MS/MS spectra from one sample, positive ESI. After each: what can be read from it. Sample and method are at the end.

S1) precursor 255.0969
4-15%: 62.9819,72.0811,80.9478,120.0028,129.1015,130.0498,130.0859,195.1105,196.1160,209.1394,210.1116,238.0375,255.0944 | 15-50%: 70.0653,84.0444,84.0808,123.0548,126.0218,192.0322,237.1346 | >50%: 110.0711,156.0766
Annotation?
Ion formula probably C11H15N2O5+. Another ion of the same compound would help confirm this. Retention 0.3 min.

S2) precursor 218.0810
4-15%: 56.0496 [C3H6N+],105.0693 [C8H9+] | 15-50%: 70.0652 [C4H8N+] | >50%: 218.0812 [precursor]
Which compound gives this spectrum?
C12H12NO3+; most likely C12H11NO3 as [M+H]+. No structure assigned. Estimated probability 0.81. Retention 3.1 min.

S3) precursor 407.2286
4-15%: 72.0809 [C4H10N+],84.0807 [C5H10N+],93.8794,118.0493 [C4H8NO3+],276.1328 [C14H18N3O3+],305.2642,384.9921 | 15-50%: 86.0964 [C5H12N+],191.1168 [C11H15N2O+] | >50%: 120.0804 [C8H10N+]
What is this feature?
C20H31N4O5+; most likely C20H30N4O5 as [M+H]+. No structure assigned. Class: Polypeptides. Estimated probability 0.94. Retention 3.1 min.
Candidates for C20H30N4O5 [M+H]+, with the chance of each: CCC(C)C(NC(=O)CNC(=O)C(Cc1ccccc1)NC(=O)C(C)N)C(=O)O (in silico): 10% | CC(C)CC(NC(=O)CNC(=O)C(Cc1ccccc1)NC(=O)C(C)N)C(=O)O (in silico): 3% | not listed: 87%

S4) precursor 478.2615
15-50%: 93.0699 [C7H9+],107.0855 [C8H11+],109.1010 [C8H13+],119.0852 [C9H11+],133.1011 [C10H13+],145.1012 [C11H13+],147.1164 [C11H15+],157.1010 [C12H13+],197.1320 [C15H17+],203.1796 [C15H23+],209.1325 [C16H17+],211.1478 [C16H19+],213.1637 [C16H21+],317.2250 [C24H29+] | >50%: 95.0852 [C7H11+],126.0218 [C2H8NO3S+],159.1164 [C12H15+],253.1939 [C19H25+],307.2399,325.2494,335.2355 [C24H31O+],353.2464 [C24H33O2+]
Best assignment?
The ion is C26H40NO5S+. Class: Steroids and steroid derivatives. Estimated probability 1.00. Retention 3.5 min.

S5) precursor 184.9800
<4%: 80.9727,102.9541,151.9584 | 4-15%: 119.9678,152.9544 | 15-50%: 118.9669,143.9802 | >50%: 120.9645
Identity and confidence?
Likely inorganic or metal-containing ion. Estimated probability 0.80. Retention 10.1 min.

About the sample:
Organism: Rattus norvegicus
Acquired on: Q Exactive
This injection: setting: site NY; material: cecum; extract: 50% MeOH; method: C18 reverse phase, positive mode, Q Exactive
Dataset: CMI - SEED - Cecum Metabolomics
Accession: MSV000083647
